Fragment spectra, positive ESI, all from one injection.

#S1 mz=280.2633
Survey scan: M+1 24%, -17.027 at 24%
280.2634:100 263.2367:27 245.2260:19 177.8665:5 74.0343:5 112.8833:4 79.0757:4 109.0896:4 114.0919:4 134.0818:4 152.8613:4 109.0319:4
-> Mass differences fit NH3 to 263.2367, H2O + NH3 to 245.2260. A weak lead: FA 18:2 amide, C18H33NO, [M+H]+. Eluted at 4.9 min. CE 23.

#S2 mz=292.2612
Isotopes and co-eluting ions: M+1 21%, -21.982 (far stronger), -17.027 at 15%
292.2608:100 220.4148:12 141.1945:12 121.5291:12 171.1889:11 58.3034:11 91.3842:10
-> Ion formula probably C17H35NNaO+. This ion alone may not settle the call. Eluted at 5.3 min. CE 23.

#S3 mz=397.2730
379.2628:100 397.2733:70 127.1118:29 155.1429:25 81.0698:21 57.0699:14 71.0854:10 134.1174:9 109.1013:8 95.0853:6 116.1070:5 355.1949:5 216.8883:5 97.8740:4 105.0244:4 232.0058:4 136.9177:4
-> Mass differences fit H2O to 379.2628. Tentative formulas, best first: C26H37O3+, score 0.94. If C26H37O3+: assigned ions: 379.2628 C26H35O2+, 155.1429 C10H19O+, 127.1118 C8H15O+, 81.0698 C6H9+, 71.0854 C5H11+, 57.0699 C4H9+. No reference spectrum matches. The spectrum may be mixed. Eluted at 5.2 min. CE 23.

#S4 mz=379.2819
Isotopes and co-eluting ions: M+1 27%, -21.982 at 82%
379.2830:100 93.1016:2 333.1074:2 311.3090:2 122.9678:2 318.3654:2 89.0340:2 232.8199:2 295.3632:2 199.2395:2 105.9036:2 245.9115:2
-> Ion formula probably C21H40NaO4+. This ion alone may not settle the call. Eluted at 5.3 min. CE 23.

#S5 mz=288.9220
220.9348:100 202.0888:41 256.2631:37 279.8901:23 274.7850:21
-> Likely inorganic or metal-containing ion. Eluted at 5.4 min. CE 23.

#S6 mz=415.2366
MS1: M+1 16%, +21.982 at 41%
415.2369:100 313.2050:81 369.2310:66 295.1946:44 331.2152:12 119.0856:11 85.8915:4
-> Mass differences fit CH2O2 to 369.2310. Tentative formulas, best first: C18H41O6P2+, score 0.22. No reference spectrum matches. Eluted at 5.2 min. CE 23.

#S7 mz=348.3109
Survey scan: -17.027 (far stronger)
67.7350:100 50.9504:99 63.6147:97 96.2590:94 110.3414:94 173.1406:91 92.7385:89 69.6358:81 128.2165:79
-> Ion formula probably C19H42NO4+. This ion alone may not settle the call. Eluted at 5.2 min. CE 23.

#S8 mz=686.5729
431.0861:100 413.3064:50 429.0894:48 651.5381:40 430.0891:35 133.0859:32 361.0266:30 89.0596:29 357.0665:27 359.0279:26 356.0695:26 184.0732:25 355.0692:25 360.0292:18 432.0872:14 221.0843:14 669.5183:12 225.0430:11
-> No formula scored well. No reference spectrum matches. The spectrum may be mixed. Eluted at 5.2 min. CE 23.

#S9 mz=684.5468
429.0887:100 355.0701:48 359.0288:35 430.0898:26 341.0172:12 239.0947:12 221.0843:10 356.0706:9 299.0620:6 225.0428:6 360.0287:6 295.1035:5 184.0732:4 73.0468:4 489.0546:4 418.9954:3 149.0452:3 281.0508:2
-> Likely siloxane background ion. The spectrum may be mixed. Eluted at 5.2 min. CE 23.

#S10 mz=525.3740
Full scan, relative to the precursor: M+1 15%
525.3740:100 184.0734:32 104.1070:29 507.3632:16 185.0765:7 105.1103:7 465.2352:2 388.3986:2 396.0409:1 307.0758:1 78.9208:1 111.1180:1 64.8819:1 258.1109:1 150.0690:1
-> Mass differences fit H2O to 507.3632. The ion is C26H55NO7P+. Likely class: Glycerophospholipids. What was isolated is the M+1 isotope of that ion. Eluted at 5.1 min. CE 23.

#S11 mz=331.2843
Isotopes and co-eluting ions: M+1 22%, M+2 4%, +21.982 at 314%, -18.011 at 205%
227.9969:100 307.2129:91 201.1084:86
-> Ion formula probably C19H39O4+. A better scan would help confirm this. Eluted at 5.3 min. CE 23.

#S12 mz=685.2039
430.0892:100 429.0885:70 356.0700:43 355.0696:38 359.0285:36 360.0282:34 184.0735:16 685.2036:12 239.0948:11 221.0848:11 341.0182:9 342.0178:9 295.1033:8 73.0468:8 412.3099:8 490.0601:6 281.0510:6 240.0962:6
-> Likely siloxane background ion. The spectrum may be mixed. Eluted at 5.2 min. CE 23.

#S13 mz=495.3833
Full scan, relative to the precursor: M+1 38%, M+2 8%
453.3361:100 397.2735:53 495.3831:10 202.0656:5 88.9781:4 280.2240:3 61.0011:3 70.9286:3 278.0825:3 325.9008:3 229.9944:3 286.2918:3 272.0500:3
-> Mass differences fit C3H6 to 453.3361. Ion formula probably C33H51O3+. A better scan would help confirm this. Eluted at 5.4 min. CE 23.

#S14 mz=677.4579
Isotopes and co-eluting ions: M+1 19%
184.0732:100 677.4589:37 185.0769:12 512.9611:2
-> The ion is C35H67NO9P+. Likely class: Glycerophospholipids. What was isolated is the M+1 isotope of that ion. Eluted at 4.9 min. CE 23.

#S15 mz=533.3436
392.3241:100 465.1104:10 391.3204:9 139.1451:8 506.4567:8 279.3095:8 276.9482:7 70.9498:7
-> Mass differences fit C2H8NO4P to 392.3241. Ion formula probably C27H51NO7P+. What was isolated is the M+1 isotope of that ion. The spectrum may be mixed. Eluted at 5.1 min. CE 23.

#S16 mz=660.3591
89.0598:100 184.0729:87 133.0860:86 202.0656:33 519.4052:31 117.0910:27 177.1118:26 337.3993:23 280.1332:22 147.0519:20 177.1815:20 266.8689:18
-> Tentative formulas, best first: C32H54NO13+, score 0.84. Top candidate: [M+NH4]+ of C32H50O13. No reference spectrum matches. The spectrum may be mixed. Eluted at 5.4 min. CE 23.

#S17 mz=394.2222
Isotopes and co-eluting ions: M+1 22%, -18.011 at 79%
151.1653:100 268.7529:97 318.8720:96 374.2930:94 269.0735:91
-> Ion formula probably C21H32NO6+. This ion alone may not settle the call. Eluted at 5.3 min. CE 23.

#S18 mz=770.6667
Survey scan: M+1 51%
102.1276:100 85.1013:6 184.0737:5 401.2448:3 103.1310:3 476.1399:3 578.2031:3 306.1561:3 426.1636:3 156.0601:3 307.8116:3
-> No formula scored well. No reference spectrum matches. Eluted at 5.2 min. CE 23.

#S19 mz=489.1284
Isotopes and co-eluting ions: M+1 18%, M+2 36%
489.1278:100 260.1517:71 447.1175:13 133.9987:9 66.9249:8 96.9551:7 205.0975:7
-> Mass differences fit C2H2O to 447.1175. Tentatively C=CCN(CC=C)c1cc(NC(C)=O)c(N=Nc2c(Cl)cc([N+](=O)[O-])cc2[N+](=O)[O-])cc1OC (C21H21ClN6O6, [M+H]+). Eluted at 4.9 min. CE 23.
Candidates for C21H21ClN6O6 [M+H]+, with the chance of each: C=CCN(CC=C)c1cc(NC(C)=O)c(N=Nc2c(Cl)cc([N+](=O)[O-])cc2[N+](=O)[O-])cc1OC, p=0.65 | none of these, p=0.35

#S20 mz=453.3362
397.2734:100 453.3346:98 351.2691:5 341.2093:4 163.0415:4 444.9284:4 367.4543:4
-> Mass differences fit C4H8 to 397.2734. Ion formula probably C30H45O3+. The spectrum may be mixed. Eluted at 5.5 min. CE 23.
Candidates for C30H44O3 [M+H]+, with the chance of each: 2,4,6,8-tetratert-butyl-4-ethoxydibenzofuran-1-one, CCOC1(C(C)(C)C)C=C(C(C)(C)C)C(=O)c2c1oc1c(C(C)(C)C)cc(C(C)(C)C)cc21, p=0.12 | none of these, p=0.88

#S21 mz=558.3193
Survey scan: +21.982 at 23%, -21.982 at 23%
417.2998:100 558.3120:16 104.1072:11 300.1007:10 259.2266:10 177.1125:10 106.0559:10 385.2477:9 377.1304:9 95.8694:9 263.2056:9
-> Mass differences fit C2H8NO4P to 417.2998. Ion formula probably C28H49NO8P+. Eluted at 4.9 min. CE 23.

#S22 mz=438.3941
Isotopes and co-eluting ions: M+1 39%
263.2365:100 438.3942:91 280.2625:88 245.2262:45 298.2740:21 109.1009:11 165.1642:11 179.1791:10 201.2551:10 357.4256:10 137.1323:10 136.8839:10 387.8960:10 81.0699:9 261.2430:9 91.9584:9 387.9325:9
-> Ion C27H52NO3+, likely [M+H]+ of C27H51NO3; structure open. Eluted at 5.3 min. CE 23.

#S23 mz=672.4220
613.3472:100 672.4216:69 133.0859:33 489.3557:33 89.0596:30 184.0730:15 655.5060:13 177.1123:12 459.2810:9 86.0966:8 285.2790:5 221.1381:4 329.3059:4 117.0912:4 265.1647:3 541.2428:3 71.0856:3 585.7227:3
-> Mass differences fit C3H9N to 613.3472. Likely the lipid PC 25:1;O (C33H64NO9P, [M+Na]+). This ion alone may not settle the call. The spectrum may be mixed. Eluted at 5.0 min. CE 23.

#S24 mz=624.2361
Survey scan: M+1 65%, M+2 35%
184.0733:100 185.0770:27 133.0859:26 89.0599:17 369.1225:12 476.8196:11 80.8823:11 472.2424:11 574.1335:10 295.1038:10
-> No formula scored well. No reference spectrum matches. Eluted at 5.1 min. CE 23.

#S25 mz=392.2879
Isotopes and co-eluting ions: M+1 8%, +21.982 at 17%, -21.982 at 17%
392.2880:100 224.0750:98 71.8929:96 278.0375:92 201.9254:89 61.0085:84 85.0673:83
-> Ion formula probably C24H39O4+. What was isolated is the M+1 isotope of that ion. Eluted at 5.4 min. CE 23.

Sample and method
Organism: Homo sapiens
Instrument: Thermo Orbitrap Exploris 240
Study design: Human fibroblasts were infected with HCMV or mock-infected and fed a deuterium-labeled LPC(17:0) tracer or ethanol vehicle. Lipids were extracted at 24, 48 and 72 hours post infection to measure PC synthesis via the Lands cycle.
Time: 72 hours post infection
Strain: HFF-hTERT fibroblasts
Material: cultured fibroblast cells
Treatment: mock infection
Sample: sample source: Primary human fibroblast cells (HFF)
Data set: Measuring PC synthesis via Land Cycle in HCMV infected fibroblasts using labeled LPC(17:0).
